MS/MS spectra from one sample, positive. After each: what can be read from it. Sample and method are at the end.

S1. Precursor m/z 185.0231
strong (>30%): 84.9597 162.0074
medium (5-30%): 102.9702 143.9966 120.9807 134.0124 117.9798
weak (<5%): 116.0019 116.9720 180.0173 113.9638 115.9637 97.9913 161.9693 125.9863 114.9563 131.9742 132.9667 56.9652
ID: Reads as calcium adduct ion (CaC5H9N2O3+). Retention time: 4.5 min.

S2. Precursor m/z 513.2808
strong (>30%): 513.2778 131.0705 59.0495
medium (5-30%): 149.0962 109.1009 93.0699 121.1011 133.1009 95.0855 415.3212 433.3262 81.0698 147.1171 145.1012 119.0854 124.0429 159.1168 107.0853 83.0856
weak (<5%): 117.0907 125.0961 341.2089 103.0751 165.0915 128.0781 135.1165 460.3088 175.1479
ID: Ranked ion formulas (unconfirmed): C25H41N2O9+ (87% of fragment height); C26H45N2O4S2+ (96% of fragment height). Fragments with one fitting formula: 165.0915 C10H13O2+, 159.1168 C12H15+, 149.0962 C10H13O+, 147.1171 C11H15+, 145.1012 C11H13+, 135.1165 C10H15+, 133.1009 C10H13+, 131.0705 C6H11O3+, 125.0961 C8H13O+, 121.1011 C9H13+, 119.0854 C9H11+, 117.0907 C6H13O2+, 109.1009 C8H13+, 107.0853 C8H11+, 103.0751 C5H11O2+, 95.0855 C7H11+, 93.0699 C7H9+, 83.0856 C6H11+, 81.0698 C6H9+, 59.0495 C3H7O+. Retention time: 4.5 min.

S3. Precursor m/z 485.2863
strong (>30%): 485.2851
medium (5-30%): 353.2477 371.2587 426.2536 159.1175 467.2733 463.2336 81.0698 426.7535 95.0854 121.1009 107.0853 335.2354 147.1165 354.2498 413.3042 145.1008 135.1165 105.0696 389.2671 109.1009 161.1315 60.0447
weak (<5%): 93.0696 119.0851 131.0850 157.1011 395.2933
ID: Ion C27H42NaO6+, likely [M+Na]+ of C27H42O6; structure open. Retention time: 4.3 min.
Peak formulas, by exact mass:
485.2851 precursor
371.2587 C24H35O3+
353.2477 C24H33O2+
161.1315 C12H17+
159.1175 C12H15+
157.1011 C12H13+
147.1165 C11H15+
145.1008 C11H13+
135.1165 C10H15+
131.0850 C10H11+
121.1009 C9H13+
119.0851 C9H11+
109.1009 C8H13+
107.0853 C8H11+
105.0696 C8H9+
95.0854 C7H11+
93.0696 C7H9+
81.0698 C6H9+

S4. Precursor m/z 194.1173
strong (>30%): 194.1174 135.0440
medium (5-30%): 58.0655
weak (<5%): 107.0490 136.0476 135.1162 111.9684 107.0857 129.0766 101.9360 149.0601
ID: Tentatively (4-carboxyphenyl)methyl-trimethylazanium, C[N+](C)(C)Cc1ccc(C(=O)O)cc1 (C11H16NO2, [M]+). Retention time: 4.3 min.
Peak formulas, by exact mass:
194.1174 precursor
135.0440 C8H7O2+ (loss of C3H9N)
107.0490 C7H7O+ (loss of C4H9NO)
58.0655 C3H8N+
Structure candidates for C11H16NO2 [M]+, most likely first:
(4-carboxyphenyl)methyl-trimethylazanium, C[N+](C)(C)Cc1ccc(C(=O)O)cc1 0.58
(3-carboxyphenyl)methyl-trimethylazanium, C[N+](C)(C)Cc1cccc(C(=O)O)c1 0.06
not listed 0.36

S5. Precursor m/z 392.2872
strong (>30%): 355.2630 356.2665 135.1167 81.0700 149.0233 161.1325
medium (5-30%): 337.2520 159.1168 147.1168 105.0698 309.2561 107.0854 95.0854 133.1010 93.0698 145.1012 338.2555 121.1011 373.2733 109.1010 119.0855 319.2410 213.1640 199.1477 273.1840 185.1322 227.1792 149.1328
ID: Ion C24H39O4+, likely [M+H]+ of C24H38O4; structure open. What was isolated is the M+1 isotope of that ion. Retention time: 4.4 min.

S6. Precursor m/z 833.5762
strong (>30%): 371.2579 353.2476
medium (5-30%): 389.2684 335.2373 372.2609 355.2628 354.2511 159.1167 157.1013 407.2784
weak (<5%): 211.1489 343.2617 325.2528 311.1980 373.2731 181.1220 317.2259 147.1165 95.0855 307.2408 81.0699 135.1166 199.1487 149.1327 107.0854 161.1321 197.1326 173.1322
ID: Fragments with one fitting formula: 159.1167 C12H15+, 157.1013 C12H13+. Retention time: 4.3 min.

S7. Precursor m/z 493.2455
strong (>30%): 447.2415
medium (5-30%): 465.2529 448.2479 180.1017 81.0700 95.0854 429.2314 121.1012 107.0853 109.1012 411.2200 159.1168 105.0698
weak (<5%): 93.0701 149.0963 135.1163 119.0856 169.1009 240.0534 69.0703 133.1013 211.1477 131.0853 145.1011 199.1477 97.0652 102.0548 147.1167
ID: Ranked ion formulas (unconfirmed): C30H34N2NaO3+ (100% of fragment height). Mass differences fit CH2O2 to 447.2415. Fragments with one fitting formula: 159.1168 C12H15+, 121.1012 C9H13+, 109.1012 C8H13+, 107.0853 C8H11+, 105.0698 C8H9+, 95.0854 C7H11+, 81.0700 C6H9+. Retention time: 4.4 min.

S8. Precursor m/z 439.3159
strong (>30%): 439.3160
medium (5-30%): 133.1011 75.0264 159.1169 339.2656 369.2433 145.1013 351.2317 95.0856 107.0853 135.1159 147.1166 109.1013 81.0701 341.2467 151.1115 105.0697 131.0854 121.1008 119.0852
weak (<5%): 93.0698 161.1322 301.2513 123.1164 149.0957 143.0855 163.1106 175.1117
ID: Ion formula probably C24H43N2O5+. Another ion of the same compound would help confirm this. Retention time: 4.6 min.
Peak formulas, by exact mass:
439.3160 precursor
341.2467 C23H33O2+ (loss of CH10N2O3)
301.2513 C21H33O+
175.1117 C12H15O+
161.1322 C12H17+
159.1169 C12H15+
151.1115 C10H15O+
149.0957 C10H13O+
147.1166 C11H15+
145.1013 C11H13+
143.0855 C11H11+
135.1159 C10H15+
133.1011 C10H13+
131.0854 C10H11+
123.1164 C9H15+
121.1008 C9H13+
119.0852 C9H11+
109.1013 C8H13+
107.0853 C8H11+
105.0697 C8H9+
95.0856 C7H11+
93.0698 C7H9+
81.0701 C6H9+

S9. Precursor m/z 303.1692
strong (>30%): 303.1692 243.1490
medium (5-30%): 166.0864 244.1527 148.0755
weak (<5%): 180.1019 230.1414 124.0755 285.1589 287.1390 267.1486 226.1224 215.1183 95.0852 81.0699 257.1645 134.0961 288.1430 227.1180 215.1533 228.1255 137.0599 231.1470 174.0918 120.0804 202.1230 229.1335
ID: Tentatively CCC1=C(C)C(=O)NC1=Cc1[nH]c(C)c(CCC(=O)O)c1C or a related isomer (C17H22N2O3, [M+H]+). Retention time: 4.6 min.
Peak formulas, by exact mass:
303.1692 precursor
285.1589 C17H21N2O2+ (loss of H2O)
243.1490 C15H19N2O+ (loss of C2H4O2)
180.1019 C10H14NO2+
166.0864 C9H12NO2+
148.0755 C9H10NO+
124.0755 C7H10NO+
Structure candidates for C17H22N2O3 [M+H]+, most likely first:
CCC1=C(C)C(=O)NC1=Cc1[nH]c(C)c(CCC(=O)O)c1C 0.29
CCC1=C(CC)C(=Cc2[nH]cc(CCC(=O)O)c2C)NC1=O 0.05
CCC1=C(C)C(=O)NC1=Cc1cc(C)c(CCCC(=O)O)[nH]1 0.04
not listed 0.62

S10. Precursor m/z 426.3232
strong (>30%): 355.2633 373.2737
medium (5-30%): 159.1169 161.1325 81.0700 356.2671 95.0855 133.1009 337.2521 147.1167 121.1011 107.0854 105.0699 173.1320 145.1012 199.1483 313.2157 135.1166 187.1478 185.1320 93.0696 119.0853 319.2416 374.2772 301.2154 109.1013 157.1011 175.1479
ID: Likely Muricholic acid, CC(CCC(=O)O)C1CCC2C3C(O)C(O)C4CC(O)CCC4(C)C3CCC12C (C24H40O5, [M+NH4]+). Retention time: 4.4 min.
Peak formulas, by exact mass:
373.2737 C24H37O3+ (loss of 2 H2O + NH3)
355.2633 C24H35O2+ (loss of H9NO3)
337.2521 C24H33O+ (loss of H11NO4)
313.2157 C21H29O2+
199.1483 C15H19+
187.1478 C14H19+
185.1320 C14H17+
175.1479 C13H19+
173.1320 C13H17+
161.1325 C12H17+
159.1169 C12H15+
157.1011 C12H13+
147.1167 C11H15+
145.1012 C11H13+
135.1166 C10H15+
133.1009 C10H13+
121.1011 C9H13+
119.0853 C9H11+
109.1013 C8H13+
107.0854 C8H11+
105.0699 C8H9+
95.0855 C7H11+
93.0696 C7H9+
81.0700 C6H9+
Structure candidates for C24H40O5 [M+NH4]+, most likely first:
Muricholic acid, CC(CCC(=O)O)C1CCC2C3C(O)C(O)C4CC(O)CCC4(C)C3CCC12C 0.73
CC(CCC(=O)O)C1CCC2C3C(O)CC4CC(O)CCC4(C)C3C(O)CC12C 0.05
not listed 0.22

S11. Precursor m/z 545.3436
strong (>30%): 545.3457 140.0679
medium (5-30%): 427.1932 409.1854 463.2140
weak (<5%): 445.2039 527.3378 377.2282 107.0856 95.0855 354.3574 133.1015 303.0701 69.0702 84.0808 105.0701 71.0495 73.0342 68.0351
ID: Ion formula probably C30H50NaO7+. Retention time: 4.5 min.

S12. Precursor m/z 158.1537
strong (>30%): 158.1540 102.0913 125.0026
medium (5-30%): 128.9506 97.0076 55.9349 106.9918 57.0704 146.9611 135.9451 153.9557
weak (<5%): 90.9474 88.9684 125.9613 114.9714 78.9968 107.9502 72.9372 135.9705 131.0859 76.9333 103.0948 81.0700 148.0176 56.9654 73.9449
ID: Ion C9H20NO+, likely [M+H]+ of C9H19NO; structure open. Retention time: 4.6 min.

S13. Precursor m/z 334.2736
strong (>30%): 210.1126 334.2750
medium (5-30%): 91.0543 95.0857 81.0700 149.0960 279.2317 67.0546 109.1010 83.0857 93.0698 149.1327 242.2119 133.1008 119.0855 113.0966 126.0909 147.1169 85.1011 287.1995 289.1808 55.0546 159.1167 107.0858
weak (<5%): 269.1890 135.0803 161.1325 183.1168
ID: Ion C21H36NO2+, likely [M]+ of C21H36NO2; structure open. Retention time: 4.5 min.
Peak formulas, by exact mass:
334.2750 precursor
279.2317 C18H31O2+ (loss of C3H5N)
242.2119 C14H28NO2+ (loss of C7H8)
183.1168 C14H15+
161.1325 C12H17+
159.1167 C12H15+
149.1327 C11H17+
149.0960 C10H13O+
147.1169 C11H15+
135.0803 C9H11O+
133.1008 C10H13+
126.0909 C7H12NO+
119.0855 C9H11+
113.0966 C7H13O+
109.1010 C8H13+
107.0858 C8H11+
95.0857 C7H11+
93.0698 C7H9+
91.0543 C7H7+
85.1011 C6H13+
83.0857 C6H11+
81.0700 C6H9+
67.0546 C5H7+
55.0546 C4H7+
Structure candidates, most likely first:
C[N+](C)(CCCCCCCCCCCC(=O)O)Cc1ccccc1 as [M]+ (in silico) 0.19
pregnenolone, CC(=O)C1CCC2C3CC=C4CC(O)CCC4(C)C3CCC12C as [M+NH4]+ 0.04
not listed 0.77

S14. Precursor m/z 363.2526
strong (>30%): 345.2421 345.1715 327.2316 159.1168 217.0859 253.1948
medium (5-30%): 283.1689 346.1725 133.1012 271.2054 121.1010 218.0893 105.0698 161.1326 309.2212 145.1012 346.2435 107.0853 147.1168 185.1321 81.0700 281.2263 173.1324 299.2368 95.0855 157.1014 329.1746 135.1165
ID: Ion C22H35O4+, likely [M+H]+ of C22H34O4; structure open. Likely class: Steroids and steroid derivatives. Retention time: 4.6 min.
Peak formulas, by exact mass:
345.2421 C22H33O3+ (loss of H2O)
327.2316 C22H31O2+ (loss of 2 H2O)
309.2212 C22H29O+ (loss of 3 H2O)
299.2368 C21H31O+ (loss of CH2O2 + H2O)
283.1689 C19H23O2+ (loss of C3H12O2)
281.2263 C21H29+ (loss of CH6O4)
271.2054 C19H27O+ (loss of C3H8O3)
253.1948 C19H25+
185.1321 C14H17+
173.1324 C13H17+
161.1326 C12H17+
159.1168 C12H15+
157.1014 C12H13+
147.1168 C11H15+
145.1012 C11H13+
135.1165 C10H15+
133.1012 C10H13+
121.1010 C9H13+
107.0853 C8H11+
105.0698 C8H9+
95.0855 C7H11+
81.0700 C6H9+
Structure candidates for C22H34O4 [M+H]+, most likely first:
CC1C(=O)OC2CC3C4CCC5CC(O)C(O)CC5(C)C4CCC3(C)C21 0.10
CC1C(=O)OC2CC3C4CC(O)C5CC(O)CCC5(C)C4CCC3(C)C21 0.04
CC(C(=O)O)C1CCC2C3CCC4CC(O)CCC4(C)C3C(=O)CC12C 0.04
not listed 0.82

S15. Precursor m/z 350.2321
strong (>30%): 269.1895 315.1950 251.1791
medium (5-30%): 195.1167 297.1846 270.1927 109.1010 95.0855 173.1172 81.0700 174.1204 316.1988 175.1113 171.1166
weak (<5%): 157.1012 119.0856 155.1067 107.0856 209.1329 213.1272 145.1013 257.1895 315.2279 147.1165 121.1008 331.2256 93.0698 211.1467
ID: Tentatively CC(C)(O)c1ccc2c(c1)C(O)CC1C(C)(C(=O)O)CCCC21C or a related isomer (C20H28O4, [M+NH4]+). Retention time: 4.4 min.
Peak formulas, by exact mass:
315.1950 C20H27O3+ (loss of H2O + NH3)
297.1846 C20H25O2+ (loss of 2 H2O + NH3)
269.1895 C19H25O+ (loss of CH7NO3)
251.1791 C19H23+ (loss of CH9NO4)
175.1113 C12H15O+
173.1172 C9H17O3+
171.1166 C13H15+
157.1012 C12H13+
155.1067 C9H15O2+
119.0856 C9H11+
109.1010 C8H13+
107.0856 C8H11+
95.0855 C7H11+
81.0700 C6H9+
Structure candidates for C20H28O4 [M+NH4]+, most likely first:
CC(C)(O)c1ccc2c(c1)C(O)CC1C(C)(C(=O)O)CCCC21C 0.27
CC(CO)c1ccc2c(c1)C(O)CC1C(C)(C(=O)O)CCCC21C 0.12
1beta,7beta-Dihydroxydehydroabietic acid, CC(C)c1ccc2c(c1)C(O)CC1C(C)(C(=O)O)CCC(O)C21C 0.05
CC(C)(O)c1ccc2c(c1)CCC1C(C)(C(=O)O)CCC(O)C21C 0.03
CC(O)(CO)c1ccc2c(c1)CCC1C(C)(C(=O)O)CCCC21C 0.03
not listed 0.50

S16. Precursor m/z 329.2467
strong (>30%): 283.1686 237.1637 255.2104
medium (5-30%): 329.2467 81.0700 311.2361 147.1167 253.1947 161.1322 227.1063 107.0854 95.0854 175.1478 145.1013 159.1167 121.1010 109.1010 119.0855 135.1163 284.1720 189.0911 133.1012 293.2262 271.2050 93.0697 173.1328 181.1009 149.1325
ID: Composition C22H33O2+; not identified further. Another ion of the same compound would help confirm this. Retention time: 4.6 min.
Peak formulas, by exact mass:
329.2467 precursor
311.2361 C22H31O+ (loss of H2O)
293.2262 C22H29+ (loss of 2 H2O)
271.2050 C19H27O+ (loss of C3H6O)
255.2104 C19H27+ (loss of C3H6O2)
253.1947 C19H25+ (loss of C3H8O2)
189.0911 C12H13O2+
175.1478 C13H19+
173.1328 C13H17+
161.1322 C12H17+
159.1167 C12H15+
149.1325 C11H17+
147.1167 C11H15+
145.1013 C11H13+
135.1163 C10H15+
133.1012 C10H13+
121.1010 C9H13+
119.0855 C9H11+
109.1010 C8H13+
107.0854 C8H11+
95.0854 C7H11+
93.0697 C7H9+
81.0700 C6H9+

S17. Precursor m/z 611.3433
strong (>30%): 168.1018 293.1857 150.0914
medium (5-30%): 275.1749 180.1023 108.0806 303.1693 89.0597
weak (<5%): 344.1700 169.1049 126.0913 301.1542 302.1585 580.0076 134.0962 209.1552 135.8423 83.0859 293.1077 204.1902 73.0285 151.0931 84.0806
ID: Ion C33H47N4O7+, likely [M+H]+ of C33H46N4O7; structure open. Retention time: 4.6 min.
Peak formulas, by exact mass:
344.1700 C16H26NO7+
303.1693 C17H23N2O3+
293.1857 C16H25N2O3+
275.1749 C16H23N2O2+
180.1023 C10H14NO2+
168.1018 C9H14NO2+
150.0914 C9H12NO+
108.0806 C7H10N+

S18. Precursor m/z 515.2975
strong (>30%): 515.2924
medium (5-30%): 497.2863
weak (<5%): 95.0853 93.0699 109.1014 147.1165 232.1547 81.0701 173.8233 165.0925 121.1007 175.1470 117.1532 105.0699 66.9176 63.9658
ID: Ranked ion formulas (unconfirmed): C25H43N2O9+ (68% of fragment height). Mass differences fit H2O to 497.2863. Fragments with one fitting formula: 147.1165 C11H15+, 121.1007 C9H13+, 109.1014 C8H13+, 105.0699 C8H9+, 95.0853 C7H11+, 93.0699 C7H9+, 81.0701 C6H9+. Retention time: 4.4 min.

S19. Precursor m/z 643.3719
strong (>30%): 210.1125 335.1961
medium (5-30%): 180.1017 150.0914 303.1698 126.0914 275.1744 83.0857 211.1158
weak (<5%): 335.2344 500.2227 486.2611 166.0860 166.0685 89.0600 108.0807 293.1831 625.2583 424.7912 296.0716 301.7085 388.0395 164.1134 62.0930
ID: Fragments with one fitting formula: 150.0914 C9H12NO+, 126.0914 C7H12NO+, 83.0857 C6H11+. Retention time: 4.5 min.

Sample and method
Sample origin: Rattus norvegicus
Acquired on: maXis
This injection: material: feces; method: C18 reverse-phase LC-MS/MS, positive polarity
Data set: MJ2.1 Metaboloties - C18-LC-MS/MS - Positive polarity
